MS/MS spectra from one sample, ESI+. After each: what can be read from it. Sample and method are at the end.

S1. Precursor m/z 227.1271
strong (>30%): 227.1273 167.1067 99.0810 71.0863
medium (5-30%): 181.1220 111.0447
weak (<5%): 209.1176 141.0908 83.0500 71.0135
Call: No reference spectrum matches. No formula scored well. Low-mass fragments fit 111.0447 C6H7O2+, 99.0810 C6H11O+. RT 181 s.

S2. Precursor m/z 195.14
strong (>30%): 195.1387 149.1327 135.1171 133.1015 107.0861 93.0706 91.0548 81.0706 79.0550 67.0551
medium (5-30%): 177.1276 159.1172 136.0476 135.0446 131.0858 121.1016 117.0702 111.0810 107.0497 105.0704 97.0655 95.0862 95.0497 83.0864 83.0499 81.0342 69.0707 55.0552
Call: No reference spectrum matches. No formula scored well. Low-mass fragments fit 149.1327 C11H17+, 135.1171 C10H15+, 133.1015 C10H13+, 121.1016 C9H13+, 111.0810 C7H11O+, 107.0861 C8H11+, 107.0497 C7H7O+, 105.0704 C8H9+, 97.0655 C6H9O+, 95.0862 C7H11+, 95.0497 C6H7O+, 93.0706 C7H9+, 91.0548 C7H7+, 83.0499 C5H7O+, 81.0342 C5H5O+. Possible markers: 91.0548 (benzyl or tropylium). RT 201 s.

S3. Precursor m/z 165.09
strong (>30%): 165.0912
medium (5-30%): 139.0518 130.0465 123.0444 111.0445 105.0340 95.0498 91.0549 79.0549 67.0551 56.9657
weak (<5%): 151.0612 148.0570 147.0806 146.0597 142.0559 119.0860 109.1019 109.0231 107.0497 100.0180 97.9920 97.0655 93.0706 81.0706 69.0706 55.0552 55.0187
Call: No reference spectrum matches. No formula scored well. Low-mass fragments fit 147.0806 C10H11O+, 123.0444 C7H7O2+, 119.0860 C9H11+, 111.0445 C6H7O2+, 109.1019 C8H13+, 107.0497 C7H7O+, 97.0655 C6H9O+, 95.0498 C6H7O+, 93.0706 C7H9+, 91.0549 C7H7+, 81.0706 C6H9+, 79.0549 C6H7+. Possible markers: 91.0549 (benzyl or tropylium). RT 203 s.

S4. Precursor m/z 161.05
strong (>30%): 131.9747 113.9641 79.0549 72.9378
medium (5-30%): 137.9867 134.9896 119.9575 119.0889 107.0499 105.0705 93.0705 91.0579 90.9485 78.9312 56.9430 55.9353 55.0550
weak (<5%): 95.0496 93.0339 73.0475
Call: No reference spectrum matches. No formula scored well. Low-mass fragments fit 79.0549 C6H7+. RT 204 s.

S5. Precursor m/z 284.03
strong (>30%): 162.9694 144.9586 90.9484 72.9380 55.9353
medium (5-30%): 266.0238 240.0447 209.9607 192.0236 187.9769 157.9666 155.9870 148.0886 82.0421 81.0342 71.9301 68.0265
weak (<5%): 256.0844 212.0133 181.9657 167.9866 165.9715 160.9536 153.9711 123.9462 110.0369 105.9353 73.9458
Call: Likely inorganic or metal-containing ion. Confidence 0.65. RT 205 s.

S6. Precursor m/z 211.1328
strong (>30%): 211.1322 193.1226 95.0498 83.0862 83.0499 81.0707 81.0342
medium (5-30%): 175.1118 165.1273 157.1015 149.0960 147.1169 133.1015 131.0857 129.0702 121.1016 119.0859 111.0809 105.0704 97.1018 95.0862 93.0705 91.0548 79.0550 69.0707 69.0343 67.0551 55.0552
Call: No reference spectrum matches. No formula scored well. Low-mass fragments fit 147.1169 C11H15+, 133.1015 C10H13+, 121.1016 C9H13+, 119.0859 C9H11+, 111.0809 C7H11O+, 105.0704 C8H9+, 97.1018 C7H13+, 95.0862 C7H11+, 95.0498 C6H7O+, 93.0705 C7H9+, 91.0548 C7H7+, 83.0862 C6H11+, 83.0499 C5H7O+. Possible markers: 91.0548 (benzyl or tropylium). RT 208 s.

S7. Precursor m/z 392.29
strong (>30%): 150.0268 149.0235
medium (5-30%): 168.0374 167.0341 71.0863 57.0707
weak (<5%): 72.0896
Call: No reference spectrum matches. No formula scored well. Low-mass fragments fit 167.0341 C8H7O4+, 149.0235 C8H5O3+. Possible markers: 149.0235 (phthalate). RT 227 s.

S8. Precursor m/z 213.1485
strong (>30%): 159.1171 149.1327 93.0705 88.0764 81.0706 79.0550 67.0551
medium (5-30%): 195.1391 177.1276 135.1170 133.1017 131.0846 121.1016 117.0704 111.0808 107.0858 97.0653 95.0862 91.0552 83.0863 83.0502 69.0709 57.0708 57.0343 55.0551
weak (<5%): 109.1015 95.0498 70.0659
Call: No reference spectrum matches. No formula scored well. Low-mass fragments fit 149.1327 C11H17+, 135.1170 C10H15+, 121.1016 C9H13+, 111.0808 C7H11O+, 107.0858 C8H11+, 97.0653 C6H9O+, 95.0862 C7H11+, 93.0705 C7H9+. RT 248 s.

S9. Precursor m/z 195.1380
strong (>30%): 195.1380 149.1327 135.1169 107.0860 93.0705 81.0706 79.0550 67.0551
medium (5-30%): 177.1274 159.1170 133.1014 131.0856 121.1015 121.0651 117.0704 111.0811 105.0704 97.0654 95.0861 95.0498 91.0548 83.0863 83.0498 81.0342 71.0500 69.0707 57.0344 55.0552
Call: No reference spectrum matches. No formula scored well. Low-mass fragments fit 149.1327 C11H17+, 135.1169 C10H15+, 133.1014 C10H13+, 121.1015 C9H13+, 121.0651 C8H9O+, 111.0811 C7H11O+, 107.0860 C8H11+, 105.0704 C8H9+, 97.0654 C6H9O+, 95.0861 C7H11+, 95.0498 C6H7O+, 93.0705 C7H9+, 91.0548 C7H7+, 83.0863 C6H11+, 83.0498 C5H7O+. Possible markers: 91.0548 (benzyl or tropylium). RT 249 s.

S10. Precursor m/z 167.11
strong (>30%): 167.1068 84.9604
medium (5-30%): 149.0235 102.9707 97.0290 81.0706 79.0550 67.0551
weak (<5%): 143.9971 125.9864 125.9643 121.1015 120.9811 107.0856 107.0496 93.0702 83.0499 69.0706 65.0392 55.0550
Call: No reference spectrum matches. No formula scored well. RT 259 s.

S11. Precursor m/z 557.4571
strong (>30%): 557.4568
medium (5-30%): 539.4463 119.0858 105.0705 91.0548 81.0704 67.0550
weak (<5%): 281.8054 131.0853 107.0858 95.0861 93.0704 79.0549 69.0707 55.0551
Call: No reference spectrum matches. No formula scored well. Low-mass fragments fit 119.0858 C9H11+, 107.0858 C8H11+, 105.0705 C8H9+, 95.0861 C7H11+, 93.0704 C7H9+, 91.0548 C7H7+, 81.0704 C6H9+, 79.0549 C6H7+. Possible markers: 91.0548 (benzyl or tropylium). RT 274 s.

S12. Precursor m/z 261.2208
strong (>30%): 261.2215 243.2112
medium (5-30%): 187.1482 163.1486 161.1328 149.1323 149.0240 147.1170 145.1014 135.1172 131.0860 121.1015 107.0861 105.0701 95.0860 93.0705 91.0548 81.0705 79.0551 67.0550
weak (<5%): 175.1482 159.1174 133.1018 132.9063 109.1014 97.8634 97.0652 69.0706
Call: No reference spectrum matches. No formula scored well. Low-mass fragments fit 163.1486 C12H19+, 161.1328 C12H17+, 159.1174 C12H15+, 147.1170 C11H15+, 145.1014 C11H13+, 135.1172 C10H15+, 133.1018 C10H13+, 131.0860 C10H11+, 121.1015 C9H13+, 109.1014 C8H13+, 107.0861 C8H11+, 105.0701 C8H9+, 97.0652 C6H9O+, 95.0860 C7H11+, 93.0705 C7H9+, 91.0548 C7H7+, 81.0705 C6H9+. Possible markers: 91.0548 (benzyl or tropylium). RT 275 s.

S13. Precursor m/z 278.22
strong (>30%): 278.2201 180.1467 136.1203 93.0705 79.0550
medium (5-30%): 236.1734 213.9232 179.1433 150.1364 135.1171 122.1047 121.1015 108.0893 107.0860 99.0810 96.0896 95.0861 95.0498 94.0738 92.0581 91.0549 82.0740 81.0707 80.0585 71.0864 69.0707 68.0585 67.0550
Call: Tentative composition C18H29O2+. The selected precursor is its M+1 isotope peak. Confidence 0.78. RT 279 s.

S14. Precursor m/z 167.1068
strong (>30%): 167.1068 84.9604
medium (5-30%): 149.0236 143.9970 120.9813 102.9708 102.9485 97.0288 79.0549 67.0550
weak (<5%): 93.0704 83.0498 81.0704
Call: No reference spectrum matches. No formula scored well. Low-mass fragments fit 97.0288 C5H5O2+, 79.0549 C6H7+. RT 300 s.

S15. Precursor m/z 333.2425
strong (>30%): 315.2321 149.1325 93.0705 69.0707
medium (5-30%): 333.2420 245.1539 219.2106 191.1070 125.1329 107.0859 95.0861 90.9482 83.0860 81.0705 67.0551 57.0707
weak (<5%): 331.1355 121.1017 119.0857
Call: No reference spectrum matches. No formula scored well. Low-mass fragments fit 149.1325 C11H17+, 125.1329 C9H17+, 107.0859 C8H11+, 95.0861 C7H11+, 93.0705 C7H9+, 83.0860 C6H11+, 81.0705 C6H9+. RT 320 s.

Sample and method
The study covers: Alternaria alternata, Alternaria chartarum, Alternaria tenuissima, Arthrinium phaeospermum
MS platform: Q Exactive Plus
Preparation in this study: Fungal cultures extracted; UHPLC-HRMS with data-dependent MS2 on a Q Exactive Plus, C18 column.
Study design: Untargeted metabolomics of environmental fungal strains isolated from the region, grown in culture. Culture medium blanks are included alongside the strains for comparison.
Method: UHPLC-HRMS ddMS2 C18 Q Exactive Plus
Title: environmental fungi dataset 01
Keywords: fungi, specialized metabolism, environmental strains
